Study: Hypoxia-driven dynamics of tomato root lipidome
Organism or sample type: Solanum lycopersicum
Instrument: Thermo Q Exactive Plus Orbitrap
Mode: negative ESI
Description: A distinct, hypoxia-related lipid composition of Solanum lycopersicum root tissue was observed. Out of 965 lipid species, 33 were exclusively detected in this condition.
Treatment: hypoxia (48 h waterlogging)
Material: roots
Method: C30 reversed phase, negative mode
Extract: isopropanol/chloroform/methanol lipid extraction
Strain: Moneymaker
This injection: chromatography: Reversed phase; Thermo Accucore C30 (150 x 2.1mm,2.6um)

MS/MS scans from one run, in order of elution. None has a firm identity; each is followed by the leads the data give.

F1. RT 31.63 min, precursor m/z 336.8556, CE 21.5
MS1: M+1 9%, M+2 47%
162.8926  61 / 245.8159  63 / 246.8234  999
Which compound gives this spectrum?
Reads as inorganic or metal-containing ion. A better scan would help confirm this. (p = 0.78)

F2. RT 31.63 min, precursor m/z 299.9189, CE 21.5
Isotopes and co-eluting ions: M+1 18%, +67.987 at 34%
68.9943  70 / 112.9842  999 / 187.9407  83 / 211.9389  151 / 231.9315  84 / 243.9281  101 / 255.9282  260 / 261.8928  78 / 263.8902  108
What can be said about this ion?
Reads as inorganic or metal-containing ion. (p = 0.80)

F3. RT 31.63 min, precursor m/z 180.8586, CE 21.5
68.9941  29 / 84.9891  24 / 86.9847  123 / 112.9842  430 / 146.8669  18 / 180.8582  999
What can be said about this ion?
Reads as inorganic or metal-containing ion. (p = 0.80) The spectrum may be mixed.

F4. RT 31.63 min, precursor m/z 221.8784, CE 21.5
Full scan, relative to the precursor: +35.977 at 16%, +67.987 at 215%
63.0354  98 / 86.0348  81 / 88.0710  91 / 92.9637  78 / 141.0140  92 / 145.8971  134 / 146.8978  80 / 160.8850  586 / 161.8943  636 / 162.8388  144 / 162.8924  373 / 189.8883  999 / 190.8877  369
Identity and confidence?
Reads as inorganic or metal-containing ion. (p = 0.80)

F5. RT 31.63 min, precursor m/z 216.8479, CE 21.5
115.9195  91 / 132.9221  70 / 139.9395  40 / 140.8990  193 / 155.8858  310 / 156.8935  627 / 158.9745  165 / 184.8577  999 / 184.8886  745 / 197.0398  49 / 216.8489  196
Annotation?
Reads as inorganic or metal-containing ion. (p = 0.80) The spectrum may be mixed.

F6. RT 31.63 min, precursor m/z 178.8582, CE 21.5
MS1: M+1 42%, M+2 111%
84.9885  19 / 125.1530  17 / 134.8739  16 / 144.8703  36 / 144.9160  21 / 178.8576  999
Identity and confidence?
Reads as inorganic or metal-containing ion. (p = 0.65)

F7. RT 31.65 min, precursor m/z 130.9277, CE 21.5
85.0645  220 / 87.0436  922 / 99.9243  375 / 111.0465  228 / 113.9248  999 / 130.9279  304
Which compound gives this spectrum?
Reads as inorganic or metal-containing ion. (p = 0.80) The spectrum may be mixed.

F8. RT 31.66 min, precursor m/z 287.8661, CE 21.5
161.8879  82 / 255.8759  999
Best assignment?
Reads as inorganic or metal-containing ion. A better scan would help confirm this. (p = 0.78)

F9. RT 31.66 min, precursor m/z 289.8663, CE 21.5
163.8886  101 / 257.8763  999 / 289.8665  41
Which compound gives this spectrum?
Reads as inorganic or metal-containing ion. (p = 0.65)

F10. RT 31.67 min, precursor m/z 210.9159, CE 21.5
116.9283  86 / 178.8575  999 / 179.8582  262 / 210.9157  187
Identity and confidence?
Reads as inorganic or metal-containing ion. (p = 0.80) The spectrum may be mixed.

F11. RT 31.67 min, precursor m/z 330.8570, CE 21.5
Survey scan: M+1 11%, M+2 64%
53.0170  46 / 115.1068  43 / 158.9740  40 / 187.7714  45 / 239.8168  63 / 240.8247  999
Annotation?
Reads as inorganic or metal-containing ion. A better scan would help confirm this. (p = 0.78)

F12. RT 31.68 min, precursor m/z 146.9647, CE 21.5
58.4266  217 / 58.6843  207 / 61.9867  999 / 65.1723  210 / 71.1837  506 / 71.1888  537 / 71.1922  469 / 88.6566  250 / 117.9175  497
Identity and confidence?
Reads as inorganic or metal-containing ion. A better scan would help confirm this. (p = 0.78) The spectrum may be mixed.

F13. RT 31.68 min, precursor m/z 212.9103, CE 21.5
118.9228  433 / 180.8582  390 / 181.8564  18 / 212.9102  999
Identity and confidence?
Reads as inorganic or metal-containing ion. (p = 0.80)

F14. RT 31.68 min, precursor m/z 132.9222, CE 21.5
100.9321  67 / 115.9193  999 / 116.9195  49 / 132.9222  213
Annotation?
Reads as inorganic or metal-containing ion. A better scan would help confirm this. (p = 0.78)

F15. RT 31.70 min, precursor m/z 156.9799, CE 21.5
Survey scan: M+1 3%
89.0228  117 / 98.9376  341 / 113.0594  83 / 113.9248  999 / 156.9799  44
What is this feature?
Reads as inorganic or metal-containing ion. (p = 0.80)

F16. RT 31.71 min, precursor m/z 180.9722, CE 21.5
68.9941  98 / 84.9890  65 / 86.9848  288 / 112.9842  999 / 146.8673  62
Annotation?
Reads as inorganic or metal-containing ion. (p = 0.80) The spectrum may be mixed.

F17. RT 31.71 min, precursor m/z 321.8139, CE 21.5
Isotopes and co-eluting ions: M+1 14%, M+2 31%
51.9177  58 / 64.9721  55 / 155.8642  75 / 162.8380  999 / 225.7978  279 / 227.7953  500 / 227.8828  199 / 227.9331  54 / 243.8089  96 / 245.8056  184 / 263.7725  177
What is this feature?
Reads as inorganic or metal-containing ion. (p = 0.80)

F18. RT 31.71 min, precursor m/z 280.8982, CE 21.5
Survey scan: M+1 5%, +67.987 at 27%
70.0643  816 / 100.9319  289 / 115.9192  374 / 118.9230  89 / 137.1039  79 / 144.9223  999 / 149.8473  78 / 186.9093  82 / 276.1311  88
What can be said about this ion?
Reads as inorganic or metal-containing ion. (p = 0.80)

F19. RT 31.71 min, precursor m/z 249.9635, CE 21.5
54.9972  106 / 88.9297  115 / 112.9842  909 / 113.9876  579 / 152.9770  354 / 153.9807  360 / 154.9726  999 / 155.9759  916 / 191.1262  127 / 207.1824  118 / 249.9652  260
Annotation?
Reads as inorganic or metal-containing ion. (p = 0.80) The spectrum may be mixed.

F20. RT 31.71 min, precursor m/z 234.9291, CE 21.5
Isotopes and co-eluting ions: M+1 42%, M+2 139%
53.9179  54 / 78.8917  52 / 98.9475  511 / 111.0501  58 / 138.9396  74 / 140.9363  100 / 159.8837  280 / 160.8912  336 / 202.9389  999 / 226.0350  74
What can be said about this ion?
Reads as inorganic or metal-containing ion. (p = 0.80)

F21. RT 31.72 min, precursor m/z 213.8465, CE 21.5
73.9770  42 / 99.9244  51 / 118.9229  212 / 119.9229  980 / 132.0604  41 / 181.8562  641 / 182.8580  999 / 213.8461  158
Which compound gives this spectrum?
Reads as inorganic or metal-containing ion. (p = 0.80) The spectrum may be mixed.

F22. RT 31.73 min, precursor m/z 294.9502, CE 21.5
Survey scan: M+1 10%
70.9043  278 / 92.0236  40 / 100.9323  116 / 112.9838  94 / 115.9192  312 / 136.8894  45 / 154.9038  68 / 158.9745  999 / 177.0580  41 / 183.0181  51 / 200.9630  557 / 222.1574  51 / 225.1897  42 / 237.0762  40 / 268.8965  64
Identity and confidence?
Reads as inorganic or metal-containing ion. (p = 0.80)
